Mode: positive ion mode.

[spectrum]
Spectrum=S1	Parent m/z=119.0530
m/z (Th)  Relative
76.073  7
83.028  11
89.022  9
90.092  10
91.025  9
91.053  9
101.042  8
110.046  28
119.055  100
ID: Precursor loses H2O to 101.042. No formula scored well. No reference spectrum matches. It comes off at 0.6 min.

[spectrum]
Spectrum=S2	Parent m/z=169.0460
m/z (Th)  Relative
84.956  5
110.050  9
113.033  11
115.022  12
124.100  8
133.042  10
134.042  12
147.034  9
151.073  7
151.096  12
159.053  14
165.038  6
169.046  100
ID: Best ion formula, uncertain: C6H10NaO4+. This ion alone may not settle the call. It comes off at 0.6 min.

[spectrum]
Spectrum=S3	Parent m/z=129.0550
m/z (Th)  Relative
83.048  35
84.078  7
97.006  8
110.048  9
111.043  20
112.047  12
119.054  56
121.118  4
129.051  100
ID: Precursor loses H2O to 111.043, CH2O2 to 83.048. No formula scored well. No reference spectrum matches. It comes off at 0.6 min.

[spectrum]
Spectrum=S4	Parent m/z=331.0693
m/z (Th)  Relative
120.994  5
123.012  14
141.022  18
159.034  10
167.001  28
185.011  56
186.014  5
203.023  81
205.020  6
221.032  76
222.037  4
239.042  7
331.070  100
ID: Reads as metal adduct ion. It comes off at 1.6 min.

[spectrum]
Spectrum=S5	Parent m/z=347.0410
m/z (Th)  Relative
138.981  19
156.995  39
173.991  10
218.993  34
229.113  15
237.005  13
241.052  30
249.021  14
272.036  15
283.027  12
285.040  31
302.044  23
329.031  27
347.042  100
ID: Precursor loses H2O to 329.031. Formula candidates: C12H10F3N4O3S+ 0.26. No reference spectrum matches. It comes off at 1.6 min.

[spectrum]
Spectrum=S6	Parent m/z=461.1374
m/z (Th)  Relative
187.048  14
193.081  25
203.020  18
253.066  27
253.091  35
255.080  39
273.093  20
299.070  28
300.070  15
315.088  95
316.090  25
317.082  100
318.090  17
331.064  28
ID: Formula candidates: C22H25N2O7S+ 0.12. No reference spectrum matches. It comes off at 1.7 min.

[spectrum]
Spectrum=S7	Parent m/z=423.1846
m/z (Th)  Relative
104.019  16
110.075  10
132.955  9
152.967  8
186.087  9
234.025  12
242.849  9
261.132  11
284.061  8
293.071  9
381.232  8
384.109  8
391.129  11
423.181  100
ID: Best ion formula, uncertain: C16H32NaO11+. This scan alone may not settle the call. It comes off at 2.1 min.

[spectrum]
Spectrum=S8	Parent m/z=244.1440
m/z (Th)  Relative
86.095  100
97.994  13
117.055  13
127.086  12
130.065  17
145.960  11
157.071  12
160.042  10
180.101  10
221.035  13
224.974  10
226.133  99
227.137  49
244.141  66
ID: Precursor loses H2O to 226.133. Low-mass fragments fit 130.065 C9H8N+, 86.095 C5H12N+. Often a marker: 130.065 (indole methylene), 86.095 (leucine or isoleucine immonium); isomers are possible. No formula scored well. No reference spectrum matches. It comes off at 2.6 min.

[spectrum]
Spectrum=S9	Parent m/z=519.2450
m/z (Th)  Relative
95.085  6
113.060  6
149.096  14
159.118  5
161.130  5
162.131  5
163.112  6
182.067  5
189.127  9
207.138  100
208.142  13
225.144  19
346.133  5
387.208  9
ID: Ion C24H39O12+, likely [M+H]+ of C24H38O12; structure open. It comes off at 2.7 min.
Annotated peaks: 95.085: C7H11+; 113.060: C6H9O2+; 149.096: C10H13O+; 163.112: C11H15O+; 189.127: C13H17O+; 207.138: C13H19O2+

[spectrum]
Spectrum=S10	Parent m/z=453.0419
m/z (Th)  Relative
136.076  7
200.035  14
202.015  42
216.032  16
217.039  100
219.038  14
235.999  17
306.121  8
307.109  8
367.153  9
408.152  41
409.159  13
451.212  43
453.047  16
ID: Tentatively COc1cc(S(=O)(=O)O)c(C)cc1N=Nc1c(O)ccc2cc(S(=O)(=O)O)ccc12 (C18H16N2O8S2, [M+H]+). It comes off at 2.8 min.
Chance of each structure for C18H16N2O8S2 [M+H]+: COc1cc(S(=O)(=O)O)c(C)cc1N=Nc1c(O)ccc2cc(S(=O)(=O)O)ccc12: 0.50; none of these: 0.50
Annotated peaks: 136.076: C8H10NO+; 200.035: C8H10NO3S+; 202.015: C7H8NO4S+; 216.032: C8H10NO4S+; 219.038: C10H7N2O4+; 235.999: C10H6NO4S+

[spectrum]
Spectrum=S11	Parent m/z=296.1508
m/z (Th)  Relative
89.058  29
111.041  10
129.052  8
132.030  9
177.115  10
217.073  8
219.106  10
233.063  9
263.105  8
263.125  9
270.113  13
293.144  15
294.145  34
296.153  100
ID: Low-mass fragments fit 89.058 C4H9O2+. Often a marker: 89.058 (polyethylene glycol unit); isomers are possible. No formula scored well. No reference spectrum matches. It comes off at 3.0 min.

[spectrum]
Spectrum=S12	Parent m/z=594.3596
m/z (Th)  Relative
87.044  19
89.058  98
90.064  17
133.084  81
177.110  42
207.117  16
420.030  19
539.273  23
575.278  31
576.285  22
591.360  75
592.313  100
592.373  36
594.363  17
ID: Low-mass fragments fit 89.058 C4H9O2+, 87.044 C4H7O2+. Often a marker: 89.058 (polyethylene glycol unit); isomers are possible. No formula scored well. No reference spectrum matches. It comes off at 3.1 min.

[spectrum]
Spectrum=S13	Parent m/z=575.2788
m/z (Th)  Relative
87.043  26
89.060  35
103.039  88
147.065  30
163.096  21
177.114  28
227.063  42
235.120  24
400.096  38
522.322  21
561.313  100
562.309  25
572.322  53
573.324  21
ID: Low-mass fragments fit 89.060 C4H9O2+, 87.043 C4H7O2+. Often a marker: 89.060 (polyethylene glycol unit); isomers are possible. No formula scored well. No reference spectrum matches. It comes off at 3.1 min.

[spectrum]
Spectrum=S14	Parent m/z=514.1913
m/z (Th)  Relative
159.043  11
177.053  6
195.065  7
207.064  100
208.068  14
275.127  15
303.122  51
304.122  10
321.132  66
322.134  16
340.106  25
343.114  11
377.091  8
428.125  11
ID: [M+NH4]+ of C23H28O12; a weak lead is mycophenolic acid acyl glucuronide, COc1c(C)c2c(c(O)c1CC=C(C)CCC(=O)OC1OC(C(=O)O)C(O)C(O)C1O)C(=O)OC2 or something close to it. Likely class: Organooxygen compounds. It comes off at 3.5 min.
Chance of each structure for C23H28O12 [M+NH4]+: mycophenolic acid acyl glucuronide, COc1c(C)c2c(c(O)c1CC=C(C)CCC(=O)OC1OC(C(=O)O)C(O)C(O)C1O)C(=O)OC2: 0.68; mycophenolic acid glucuronide, COc1c(C)c2c(c(OC3OC(C(=O)O)C(O)C(O)C3O)c1CC=C(C)CCC(=O)O)C(=O)OC2: 0.14; none of these: 0.18
Annotated peaks: 159.043: C10H7O2+; 177.053: C10H9O3+; 195.065: C10H11O4+; 207.064: C11H11O4+; 275.127: C16H19O4+; 303.122: C17H19O5+; 304.122: C9H22NO10+; 321.132: C17H21O6+

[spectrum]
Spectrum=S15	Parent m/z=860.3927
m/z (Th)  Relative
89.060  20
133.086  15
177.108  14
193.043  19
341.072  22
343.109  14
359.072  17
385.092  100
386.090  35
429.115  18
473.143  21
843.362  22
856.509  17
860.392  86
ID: Precursor loses NH3 to 843.362. Low-mass fragments fit 89.060 C4H9O2+. Often a marker: 89.060 (polyethylene glycol unit); isomers are possible. No formula scored well. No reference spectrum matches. It comes off at 4.6 min.

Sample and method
Organism or sample type: Homo sapiens
Acquired on: maXis impact HD
This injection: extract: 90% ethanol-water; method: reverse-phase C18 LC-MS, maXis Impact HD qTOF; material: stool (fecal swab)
Project: American Gut Phase 1 - Metabolomics
MassIVE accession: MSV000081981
